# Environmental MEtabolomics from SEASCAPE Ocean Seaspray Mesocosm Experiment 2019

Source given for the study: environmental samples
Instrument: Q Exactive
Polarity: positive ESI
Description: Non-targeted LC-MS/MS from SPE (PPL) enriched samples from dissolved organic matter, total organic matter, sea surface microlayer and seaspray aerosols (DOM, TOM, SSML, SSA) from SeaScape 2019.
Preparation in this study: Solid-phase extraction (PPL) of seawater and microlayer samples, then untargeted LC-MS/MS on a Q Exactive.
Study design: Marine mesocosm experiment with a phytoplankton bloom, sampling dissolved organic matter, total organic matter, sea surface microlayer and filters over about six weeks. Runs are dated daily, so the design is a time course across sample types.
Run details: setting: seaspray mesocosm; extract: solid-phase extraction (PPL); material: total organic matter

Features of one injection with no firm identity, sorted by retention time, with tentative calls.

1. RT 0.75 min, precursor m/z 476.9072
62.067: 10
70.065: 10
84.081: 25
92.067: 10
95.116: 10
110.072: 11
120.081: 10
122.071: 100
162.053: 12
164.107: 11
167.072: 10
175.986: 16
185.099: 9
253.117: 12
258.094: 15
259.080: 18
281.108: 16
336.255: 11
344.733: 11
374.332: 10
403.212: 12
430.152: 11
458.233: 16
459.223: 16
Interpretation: Likely inorganic or metal-containing ion. This scan alone may not settle the call.

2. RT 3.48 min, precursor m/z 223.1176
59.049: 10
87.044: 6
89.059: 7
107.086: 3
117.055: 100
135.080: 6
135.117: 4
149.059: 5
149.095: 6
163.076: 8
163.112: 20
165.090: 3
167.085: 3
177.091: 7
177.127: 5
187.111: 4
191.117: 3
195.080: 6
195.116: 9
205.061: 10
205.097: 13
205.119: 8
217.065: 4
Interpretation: Small ions: 117.055 C5H9O3+, 89.059 C4H9O2+, 87.044 C4H7O2+, 59.049 C3H7O+. Formula candidates: C9H19O6+ (score 0.36, explains 33%). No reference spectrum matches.

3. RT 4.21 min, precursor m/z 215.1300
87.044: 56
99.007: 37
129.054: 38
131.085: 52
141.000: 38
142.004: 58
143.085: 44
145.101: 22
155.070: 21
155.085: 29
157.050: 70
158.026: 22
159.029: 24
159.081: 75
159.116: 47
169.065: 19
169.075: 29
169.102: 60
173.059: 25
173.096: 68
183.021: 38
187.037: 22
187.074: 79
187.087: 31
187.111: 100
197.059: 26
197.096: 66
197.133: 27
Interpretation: Small ions: 159.116 C12H15+, 155.085 C12H11+, 143.085 C11H11+. No formula scored well. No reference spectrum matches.

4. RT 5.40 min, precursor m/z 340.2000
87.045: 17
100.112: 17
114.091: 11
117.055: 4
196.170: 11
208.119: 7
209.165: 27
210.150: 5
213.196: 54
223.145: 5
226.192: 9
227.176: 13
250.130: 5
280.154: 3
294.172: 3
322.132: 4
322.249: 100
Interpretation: Small ions: 114.091 C6H12NO+, 100.112 C6H14N+. No formula scored well. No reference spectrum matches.

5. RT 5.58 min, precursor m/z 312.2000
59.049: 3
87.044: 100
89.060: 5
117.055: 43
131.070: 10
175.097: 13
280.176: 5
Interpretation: Small ions: 87.044 C4H7O2+. No formula scored well. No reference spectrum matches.

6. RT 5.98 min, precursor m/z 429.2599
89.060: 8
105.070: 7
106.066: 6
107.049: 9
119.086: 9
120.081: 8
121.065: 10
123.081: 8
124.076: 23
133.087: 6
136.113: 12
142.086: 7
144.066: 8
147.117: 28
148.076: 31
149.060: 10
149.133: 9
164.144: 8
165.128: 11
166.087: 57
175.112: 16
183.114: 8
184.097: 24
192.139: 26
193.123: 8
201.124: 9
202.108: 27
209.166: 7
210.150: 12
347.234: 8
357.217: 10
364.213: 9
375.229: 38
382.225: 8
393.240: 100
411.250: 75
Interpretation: C21H37N2O7+; most likely C21H36N2O7 as [M+H]+. No structure assigned.
Peaks: m/z 411.250 C21H35N2O6+ (H2O lost); m/z 364.213 C20H30NO5+ (CH7NO2 lost); m/z 357.217 C21H29N2O3+ (H8O4 lost); m/z 347.234 C20H31N2O3+ (CH6O4 lost); m/z 210.150 C12H20NO2+; m/z 209.166 C12H21N2O+; m/z 202.108 C9H16NO4+; m/z 201.124 C9H17N2O3+; m/z 193.123 C12H17O2+; m/z 192.139 C12H18NO+; m/z 184.097 C9H14NO3+; m/z 183.114 C9H15N2O2+; m/z 175.112 C12H15O+; m/z 166.087 C9H12NO2+; m/z 165.128 C11H17O+; m/z 164.144 C11H18N+; m/z 149.133 C11H17+; m/z 149.060 C9H9O2+; m/z 148.076 C9H10NO+; m/z 147.117 C11H15+; m/z 144.066 C6H10NO3+; m/z 142.086 C7H12NO2+; m/z 136.113 C9H14N+; m/z 133.087 C6H13O3+; m/z 124.076 C7H10NO+; m/z 123.081 C8H11O+; m/z 121.065 C8H9O+; m/z 120.081 C8H10N+; m/z 119.086 C9H11+; m/z 107.049 C7H7O+; m/z 106.066 C7H8N+; m/z 105.070 C8H9+; m/z 89.060 C4H9O2+

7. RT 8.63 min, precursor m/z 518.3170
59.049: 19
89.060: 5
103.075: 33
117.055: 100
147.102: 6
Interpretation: Tentatively COCCOCCOCCOCCOCCOCCOCCOCCOCCOCC(=O)OC (C22H44O12, [M+NH4]+).
Peaks: m/z 147.102 C7H15O3+; m/z 117.055 C5H9O3+; m/z 103.075 C5H11O2+; m/z 89.060 C4H9O2+; m/z 59.049 C3H7O+
Chance of each structure for C22H44O12 [M+NH4]+: COCCOCCOCCOCCOCCOCCOCCOCCOCCOCC(=O)OC: 0.64; COCCOCCOCCOCCOCCOCCOCCOCCOCCOCCC(=O)O: 0.14; something else: 0.22

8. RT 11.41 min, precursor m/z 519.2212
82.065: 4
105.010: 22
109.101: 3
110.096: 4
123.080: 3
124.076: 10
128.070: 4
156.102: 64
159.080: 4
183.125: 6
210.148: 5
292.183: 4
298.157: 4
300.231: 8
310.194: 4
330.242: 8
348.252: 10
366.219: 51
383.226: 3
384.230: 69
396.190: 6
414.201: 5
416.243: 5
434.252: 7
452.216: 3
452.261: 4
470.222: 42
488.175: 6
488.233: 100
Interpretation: Small ions: 156.102 C8H14NO2+, 124.076 C7H10NO+. No formula scored well. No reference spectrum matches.
